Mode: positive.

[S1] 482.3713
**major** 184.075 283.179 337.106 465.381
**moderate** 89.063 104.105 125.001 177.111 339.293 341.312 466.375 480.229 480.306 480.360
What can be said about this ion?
Not annotated. RT 6.6 min.

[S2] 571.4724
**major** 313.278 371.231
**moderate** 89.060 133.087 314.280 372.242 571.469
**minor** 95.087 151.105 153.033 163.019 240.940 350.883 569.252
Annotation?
Fragments with one fitting formula: 89.060 C4H9O2+. RT 6.7 min.

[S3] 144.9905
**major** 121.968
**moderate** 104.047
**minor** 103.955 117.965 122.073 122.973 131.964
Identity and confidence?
Likely inorganic or metal-containing ion. (p = 0.80). RT 8.0 min.

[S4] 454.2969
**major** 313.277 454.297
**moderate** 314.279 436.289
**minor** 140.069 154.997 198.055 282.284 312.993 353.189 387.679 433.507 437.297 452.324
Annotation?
Precursor loses H2O to 436.289, C2H8NO4P to 313.277. RT 6.0 min.

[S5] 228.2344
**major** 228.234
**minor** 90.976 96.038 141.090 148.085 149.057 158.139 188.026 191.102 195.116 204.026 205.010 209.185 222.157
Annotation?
Best ion formula, uncertain: C14H30NO+. This scan alone may not settle the call. RT 6.2 min.

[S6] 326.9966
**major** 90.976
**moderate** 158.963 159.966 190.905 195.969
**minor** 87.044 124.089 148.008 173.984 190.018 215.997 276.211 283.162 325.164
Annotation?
Fragments with one fitting formula: 87.044 C4H7O2+. RT 10.1 min.

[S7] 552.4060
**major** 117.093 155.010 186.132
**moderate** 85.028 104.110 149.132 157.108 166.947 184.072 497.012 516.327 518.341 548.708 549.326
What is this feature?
Fragments with one fitting formula: 85.028 C4H5O2+. RT 6.9 min.

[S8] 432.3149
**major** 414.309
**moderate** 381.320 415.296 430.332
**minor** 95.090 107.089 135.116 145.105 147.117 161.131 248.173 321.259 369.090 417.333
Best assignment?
Composition C26H42NO4+; not identified further. This scan alone may not settle the call. RT 4.7 min.

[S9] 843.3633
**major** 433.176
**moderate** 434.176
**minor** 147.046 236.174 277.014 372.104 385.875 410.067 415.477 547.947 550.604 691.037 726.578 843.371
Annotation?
[2M+Na]+ of C23H26N2O5; best candidate, uncertain: COc1cc(C=CC(=O)NCCCCNC(=O)C=Cc2ccc(O)cc2)ccc1O. Likely class: Cinnamic acids and derivatives. This ion alone may not settle the call. (p = 0.63). RT 3.4 min.

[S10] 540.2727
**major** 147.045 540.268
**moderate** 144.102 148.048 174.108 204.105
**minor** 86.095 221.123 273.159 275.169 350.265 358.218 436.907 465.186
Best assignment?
No confident match or formula. RT 2.8 min.

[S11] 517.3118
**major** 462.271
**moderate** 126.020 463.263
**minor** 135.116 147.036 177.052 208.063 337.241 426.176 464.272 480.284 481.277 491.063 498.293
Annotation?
Best ion formula, uncertain: C29H45N2O4S+. This scan alone may not settle the call. (p = 0.74). RT 3.8 min.
Structure candidates for C29H44N2O4S [M+H]+, most likely first: CC(CCC(=O)NN=Cc1cccs1)C1CCC2C3C(O)CC4CC(O)CCC4(C)C3CC(O)C12C: 0.25; something else: 0.75
Assigned peaks: 463.263 C25H39N2O4S+ (loss of C4H6); 337.241 C17H37O4S+; 208.063 C7H14NO4S+; 135.116 C10H15+

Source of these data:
Organism or sample type: Homo sapiens
Mass spectrometer: impact
This injection: method: C18 reverse phase, ESI positive, Maxis Impact HD; time: day 0; extract: ethanol-water (9:1); clinical group: healthy; material: feces
Dataset: Malawi Legume Study
Tags: Stool, metabolomics
Repository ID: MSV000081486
